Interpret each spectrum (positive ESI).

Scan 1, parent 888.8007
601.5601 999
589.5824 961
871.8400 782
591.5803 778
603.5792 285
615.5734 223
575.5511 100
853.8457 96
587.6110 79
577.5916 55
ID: Best ion formula, uncertain: C56H106NO6+. It comes off at 28.1 min.

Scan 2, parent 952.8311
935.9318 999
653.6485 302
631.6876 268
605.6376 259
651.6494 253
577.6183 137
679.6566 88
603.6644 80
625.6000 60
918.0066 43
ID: Best ion formula, uncertain: C61H110NO6+. It comes off at 28.2 min.

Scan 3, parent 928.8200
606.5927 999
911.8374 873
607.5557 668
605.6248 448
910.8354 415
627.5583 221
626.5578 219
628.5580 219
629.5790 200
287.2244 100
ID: Best ion formula, uncertain: C59H108NO6+. What was isolated is the M+2 isotope of that ion. Estimated probability 0.70. It comes off at 28.2 min.

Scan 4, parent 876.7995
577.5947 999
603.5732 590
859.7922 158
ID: Best ion formula, uncertain: C55H106NO6+. It comes off at 28.2 min.

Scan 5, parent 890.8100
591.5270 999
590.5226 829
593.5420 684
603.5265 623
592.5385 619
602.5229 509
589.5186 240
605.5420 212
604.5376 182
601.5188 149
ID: Best ion formula, uncertain: C56H106NO6+. What was isolated is the M+2 isotope of that ion. It comes off at 28.1 min.

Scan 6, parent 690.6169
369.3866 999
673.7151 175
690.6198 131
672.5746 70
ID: Ion formula C47H80NO2+; adduct and structure open. A better scan would help confirm this. Much of the strong signal is not assigned to this ion. It comes off at 28.3 min.

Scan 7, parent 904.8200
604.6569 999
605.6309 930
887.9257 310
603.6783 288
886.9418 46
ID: Best ion formula, uncertain: C57H108NO6+. What was isolated is the M+2 isotope of that ion. It comes off at 28.2 min.

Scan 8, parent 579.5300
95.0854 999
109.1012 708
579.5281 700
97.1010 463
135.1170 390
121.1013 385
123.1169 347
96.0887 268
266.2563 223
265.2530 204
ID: Small ions: 135.1170 C10H15+, 123.1169 C9H15+, 121.1013 C9H13+, 109.1012 C8H13+, 97.1010 C7H13+, 95.0854 C7H11+. No confident formula. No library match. It comes off at 28.3 min.

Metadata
Mass spectrometer: LTQ Velos ETD
Run type: pooled QC
Method: LC-MS/MS lipidomics, positive mode
Title: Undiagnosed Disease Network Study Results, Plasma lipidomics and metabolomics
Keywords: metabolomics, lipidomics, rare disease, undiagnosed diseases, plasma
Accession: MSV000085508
